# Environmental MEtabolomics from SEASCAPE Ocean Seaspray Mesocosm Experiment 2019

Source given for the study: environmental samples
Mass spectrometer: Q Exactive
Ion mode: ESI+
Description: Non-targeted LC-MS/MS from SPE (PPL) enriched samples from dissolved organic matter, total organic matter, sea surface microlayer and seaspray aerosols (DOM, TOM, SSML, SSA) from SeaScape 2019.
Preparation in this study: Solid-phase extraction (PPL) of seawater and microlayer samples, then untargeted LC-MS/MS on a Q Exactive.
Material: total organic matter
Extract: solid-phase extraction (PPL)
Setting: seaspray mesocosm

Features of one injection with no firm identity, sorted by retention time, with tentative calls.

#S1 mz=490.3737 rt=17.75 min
104.1070,100 [C5H14NO+]; 105.1102,6; 132.1022,26 [C6H14NO2+]; 490.3750,29 [C26H52NO7+ (precursor)]
Call: Likely LDGCC 16:0, CCCCCCCCCCCCCCCC(=O)OCC(O)COC(OCC[N+](C)(C)C)C(=O)[O-] or a close isomer (C26H51NO7, [M+H]+). Estimated probability 0.84.
Structure candidates for C26H51NO7 [M+H]+, most likely first: LDGCC 16:0, CCCCCCCCCCCCCCCC(=O)OCC(O)COC(OCC[N+](C)(C)C)C(=O)[O-] 0.84 | other 0.16

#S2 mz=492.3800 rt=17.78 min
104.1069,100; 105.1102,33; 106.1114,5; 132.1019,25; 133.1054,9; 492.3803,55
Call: Tentatively LDGCC 16:0, CCCCCCCCCCCCCCCC(=O)OCC(O)COC(OCC[N+](C)(C)C)C(=O)[O-] or a related isomer (C26H51NO7, [M+H]+). The selected precursor is its M+2 isotope peak. Estimated probability 0.69.

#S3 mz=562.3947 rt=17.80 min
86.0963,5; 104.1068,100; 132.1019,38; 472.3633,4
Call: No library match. Tentative formulas, best first: C29H56NO9+, score 0.86. Under C29H56NO9+: fragment formulas: 472.3633 C26H50NO6+, 132.1019 C6H14NO2+, 104.1068 C5H14NO+, 86.0963 C5H12N+.

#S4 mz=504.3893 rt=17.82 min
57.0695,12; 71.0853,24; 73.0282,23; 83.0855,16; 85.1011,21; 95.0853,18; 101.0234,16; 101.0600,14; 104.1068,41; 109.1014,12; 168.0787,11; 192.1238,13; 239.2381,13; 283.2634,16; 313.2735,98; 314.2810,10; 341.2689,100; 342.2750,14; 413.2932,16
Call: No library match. Tentative formulas, best first: C27H54NO7+, score 0.81. Under C27H54NO7+: assigned ions: 341.2689 C20H37O4+, 313.2735 C19H37O3+, 283.2634 C18H35O2+, 192.1238 C8H18NO4+, 109.1014 C8H13+, 101.0600 C5H9O2+, 101.0234 C4H5O3+, 95.0853 C7H11+, 85.1011 C6H13+, 83.0855 C6H11+, 73.0282 C3H5O2+, 71.0853 C5H11+, 57.0695 C4H9+.

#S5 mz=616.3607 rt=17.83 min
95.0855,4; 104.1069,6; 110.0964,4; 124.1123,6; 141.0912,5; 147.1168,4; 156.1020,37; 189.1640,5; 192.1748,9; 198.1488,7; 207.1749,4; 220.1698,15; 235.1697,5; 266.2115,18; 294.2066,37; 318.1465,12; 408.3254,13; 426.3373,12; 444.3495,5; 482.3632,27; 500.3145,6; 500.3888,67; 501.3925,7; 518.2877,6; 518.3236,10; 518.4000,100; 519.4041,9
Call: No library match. No formula scored well. Fragments with one fitting formula: 156.1020 C8H14NO2+, 124.1123 C8H14N+, 104.1069 C5H14NO+.

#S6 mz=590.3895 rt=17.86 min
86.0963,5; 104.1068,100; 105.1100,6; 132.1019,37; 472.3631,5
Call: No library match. Tentative formulas, best first: C30H56NO10+, score 0.79. Fragments with one fitting formula: 132.1019 C6H14NO2+, 104.1068 C5H14NO+. Often a marker: 104.1068 (choline); isomers are possible.

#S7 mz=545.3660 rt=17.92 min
104.1067,10; 184.0735,16 [C9H12O4+•]; 371.2407,11 [C18H36NaO6+]; 503.3196,100 [C24H48NaO9+ (loss of C3H6)]; 504.3372,25
Call: Likely formula C27H54O9 ([M+Na]+, ion C27H54NaO9+). Class: Organooxygen compounds. This ion alone may not settle the call. Estimated probability 0.84.

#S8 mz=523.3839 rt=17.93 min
57.0333,100 [C3H5O+]; 59.0490,73 [C3H7O+]; 74.9998,22; 81.0696,27 [C6H9+]; 97.0652,19 [C6H9O+]; 99.0807,33 [C6H11O+]; 104.0176,5; 107.0866,6; 115.0755,55 [C6H11O2+]; 117.0914,16 [C6H13O2+]; 121.1020,7 [C9H13+]; 122.0287,7; 156.9234,30; 157.1225,33 [C9H17O2+]; 204.8033,7; 215.1085,7; 341.1015,11; 364.8897,6; 372.1056,6; 377.4090,7; 391.9367,6; 416.2478,15; 433.1935,7; 434.7954,9; 458.3772,7; 487.2682,10; 487.3243,100; 488.3292,26
Call: Likely formula C27H54O9 ([M+H]+, ion C27H55O9+). Class: Organooxygen compounds. Estimated probability 0.72.
Structure candidates, most likely first: C=CCOCC(C)OCC(C)OCC(C)OCC(C)OCC(C)OCC(C)OCC(C)OCC(C)O as [M+H]+ (in silico) 0.09 | PPG (9), CC(O)COC(C)COC(C)COC(C)COC(C)COC(C)COC(C)COC(C)COC(C)CO as [M+H-H2O]+ 0.06 | C=CCOC(C)COC(C)COC(C)COC(C)COC(C)COC(C)COC(C)COC(C)CO as [M+H]+ (in silico) 0.04 | other 0.81

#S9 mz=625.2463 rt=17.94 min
195.0629,35 [C8H12NaO4+]; 281.0998,100 [C12H18NaO6+]; 367.1365,85 [C16H24NaO8+]; 453.1732,32 [C20H30NaO10+]; 539.2097,12 [C24H36NaO12+ (loss of C4H6O2)]; 625.2474,10 [C28H42NaO14+ (precursor)]
Call: Tentatively CC1CC(=O)OC(C)CC(=O)OC(C)CC(=O)OC(C)CC(=O)OC(C)CC(=O)OC(C)CC(=O)OC(C)CC(=O)O1 (C28H42O14, [M+Na]+). Class: Carboxylic acids and derivatives. Estimated probability 0.59.
Structure candidates for C28H42O14 [M+Na]+, most likely first: CC1CC(=O)OC(C)CC(=O)OC(C)CC(=O)OC(C)CC(=O)OC(C)CC(=O)OC(C)CC(=O)OC(C)CC(=O)O1 0.59 | CCC1OC(=O)C(CC)OC(=O)C(CC)OC(=O)C(CC)OC(=O)C(CC)OC(=O)C(CC)OC(=O)C(CC)OC1=O 0.06 | other 0.35

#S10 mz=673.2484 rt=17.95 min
69.0695,14 [C5H9+]; 97.8952,5; 99.0073,9 [C4H3O3+]; 104.1070,29; 132.1012,10; 138.0918,30; 139.0015,7; 149.0236,100 [C8H5O3+]; 173.1674,5; 185.0813,9 [C9H13O4+]; 188.0559,5; 193.0501,50 [C10H9O4+]; 199.0756,8 [C13H11O2+]; 206.0661,31; 207.0629,7 [C9H12NaO4+]; 217.0856,17 [C13H13O3+]; 225.0736,9 [C9H14NaO5+]; 253.1075,16 [C13H17O5+]; 279.1234,64 [C15H19O5+]; 321.1707,22; 323.0768,12 [C15H15O8+]; 323.1494,14 [C17H23O6+]; 341.0674,21; 361.1655,12 [C20H25O6+]; 377.1245,44; 385.0983,8 [C13H21O13+]; 459.1619,22 [C22H28NaO9+]; 471.1711,10 [C18H31O14+]
Call: Tentative composition C32H42NaO14+. This scan alone may not settle the call. Estimated probability 0.68.

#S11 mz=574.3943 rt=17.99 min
86.0963,5 [C5H12N+]; 104.1068,100 [C5H14NO+]; 105.1100,5; 132.1019,38 [C6H14NO2+]; 472.3781,5
Call: Likely formula C30H55NO9 ([M+H]+, ion C30H56NO9+). This scan alone may not settle the call. Estimated probability 0.71.

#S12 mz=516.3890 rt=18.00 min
104.1068,100 [C5H14NO+]; 132.1019,26 [C6H14NO2+]; 516.3891,27 [C28H54NO7+ (precursor)]
Call: Tentatively LDGCC 18:1, CCCCCCCCC=CCCCCCCCC(=O)OCC(O)COC(OCC[N+](C)(C)C)C(=O)[O-] or a related isomer (C28H53NO7, [M+H]+). Estimated probability 0.63.
Structure candidates for C28H53NO7 [M+H]+, most likely first: LDGCC 18:1, CCCCCCCCC=CCCCCCCCC(=O)OCC(O)COC(OCC[N+](C)(C)C)C(=O)[O-] 0.63 | other 0.37

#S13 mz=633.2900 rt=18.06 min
69.0699,5 [C5H9+]; 104.1069,11; 149.0234,100 [C8H5O3+]; 189.0549,29 [C11H9O3+]; 207.0653,31 [C11H11O4+]; 217.0853,20 [C13H13O3+]; 235.0961,6 [C13H15O4+]; 236.1510,4; 253.1070,10 [C13H17O5+]; 275.1286,6 [C16H19O4+]; 293.1393,7; 342.6626,4; 351.1831,7; 355.0845,5; 373.0964,9; 383.1175,9 [C14H23O12+]; 401.1252,11; 441.1608,7; 489.1884,5
Call: Tentative composition C33H45O12+. Estimated probability 0.58.

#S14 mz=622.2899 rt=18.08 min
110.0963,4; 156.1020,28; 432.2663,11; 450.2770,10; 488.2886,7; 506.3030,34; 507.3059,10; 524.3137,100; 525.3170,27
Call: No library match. No formula scored well. Mass differences fit H3PO4 to 524.3137. Fragments with one fitting formula: 156.1020 C8H14NO2+.

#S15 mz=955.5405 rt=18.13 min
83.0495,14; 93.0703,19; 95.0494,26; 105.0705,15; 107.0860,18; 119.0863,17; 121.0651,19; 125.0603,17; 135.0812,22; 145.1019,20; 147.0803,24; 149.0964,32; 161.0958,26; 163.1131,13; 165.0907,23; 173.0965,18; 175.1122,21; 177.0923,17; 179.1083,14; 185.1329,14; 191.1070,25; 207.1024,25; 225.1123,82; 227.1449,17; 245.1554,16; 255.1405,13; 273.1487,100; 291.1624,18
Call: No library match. No formula scored well. Fragments with one fitting formula: 149.0964 C10H13O+, 121.0651 C8H9O+, 95.0494 C6H7O+, 93.0703 C7H9+, 83.0495 C5H7O+.

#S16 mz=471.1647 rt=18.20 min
69.0698,6 [C5H9+]; 149.0235,100 [C8H5O3+]; 150.0268,7; 193.0498,29 [C10H9O4+]; 199.0756,5 [C13H11O2+]; 217.0862,27 [C13H13O3+]; 261.1125,8 [C15H17O4+]; 341.0661,30 [C18H13O7+]; 342.0693,5; 359.0765,6 [C18H15O8+]; 385.0922,6 [C20H17O8+ (loss of C5H10O)]; 471.1643,4 [C25H27O9+ (precursor)]
Call: Tentative composition C25H27O9+. Possibly formed in the source. Estimated probability 0.85.

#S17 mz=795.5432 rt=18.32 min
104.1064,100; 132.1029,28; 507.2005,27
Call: Tentative composition C39H80NaO14+. This ion alone may not settle the call.

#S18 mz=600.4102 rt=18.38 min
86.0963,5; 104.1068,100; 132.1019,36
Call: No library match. Tentative formulas, best first: C32H58NO9+, score 0.81. Fragments with one fitting formula: 132.1019 C6H14NO2+, 104.1068 C5H14NO+, 86.0963 C5H12N+. Often a marker: 104.1068 (choline); isomers are possible.

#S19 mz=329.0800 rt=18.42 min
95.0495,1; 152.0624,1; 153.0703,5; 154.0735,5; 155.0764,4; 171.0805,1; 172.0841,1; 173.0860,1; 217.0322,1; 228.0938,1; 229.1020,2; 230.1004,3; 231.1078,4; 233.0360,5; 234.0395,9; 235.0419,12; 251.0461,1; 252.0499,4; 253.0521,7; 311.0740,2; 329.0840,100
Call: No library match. Tentative formulas, best first: C13H17N2O6S+, score 0.63. Top candidate: [M+H]+ of C13H16N2O6S. Under C13H17N2O6S+: fragments: 253.0521 C12H13O4S+, 252.0499 C11H10NO6+, 235.0419 C12H11O3S+, 234.0395 C11H8NO5+, 217.0322 C12H9O2S+, 171.0805 C12H11O+, 153.0703 C12H9+, 95.0495 C6H7O+.
